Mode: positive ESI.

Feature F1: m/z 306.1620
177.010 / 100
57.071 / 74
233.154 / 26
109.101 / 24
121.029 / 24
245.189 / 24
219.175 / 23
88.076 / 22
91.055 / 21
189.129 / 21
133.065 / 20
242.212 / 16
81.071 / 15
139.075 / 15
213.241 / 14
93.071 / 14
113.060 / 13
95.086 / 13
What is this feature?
Fragments with one fitting formula: 109.101 C8H13+, 95.086 C7H11+, 93.071 C7H9+, 91.055 C7H7+, 88.076 C4H10NO+, 81.071 C6H9+. Often a marker: 91.055 (benzyl or tropylium); isomers are possible. No confident formula. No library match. Retention 888 s. Energy setting: 30.

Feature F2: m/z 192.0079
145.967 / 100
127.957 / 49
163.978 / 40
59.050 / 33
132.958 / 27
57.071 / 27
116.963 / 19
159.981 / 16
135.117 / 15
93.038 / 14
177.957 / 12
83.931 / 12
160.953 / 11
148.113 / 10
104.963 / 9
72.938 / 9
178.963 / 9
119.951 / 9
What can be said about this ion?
Likely inorganic or metal-containing ion. Retention 890 s. Energy setting: 30.

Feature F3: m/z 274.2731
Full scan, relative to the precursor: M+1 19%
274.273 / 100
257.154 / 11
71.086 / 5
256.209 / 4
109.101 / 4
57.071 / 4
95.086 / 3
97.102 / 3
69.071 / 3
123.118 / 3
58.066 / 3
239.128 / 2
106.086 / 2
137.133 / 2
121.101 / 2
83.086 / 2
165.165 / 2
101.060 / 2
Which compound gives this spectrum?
Fragments with one fitting formula: 106.086 C4H12NO2+, 71.086 C5H11+, 69.071 C5H9+, 58.066 C3H8N+. No confident formula. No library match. Retention 890 s. Energy setting: 30.

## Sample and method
Organism: Homo sapiens
MS platform: Agilent 6545 QTOF
Sample: material: breast cancer cells; strain: MDA-MB-231; extract: 80% methanol; genotype: control (empty vector); chromatography: Reversed phase; Agilent InfityLab Poroshell 120 SB-C18 (100 x 2.1mm, 2.7um)
Title: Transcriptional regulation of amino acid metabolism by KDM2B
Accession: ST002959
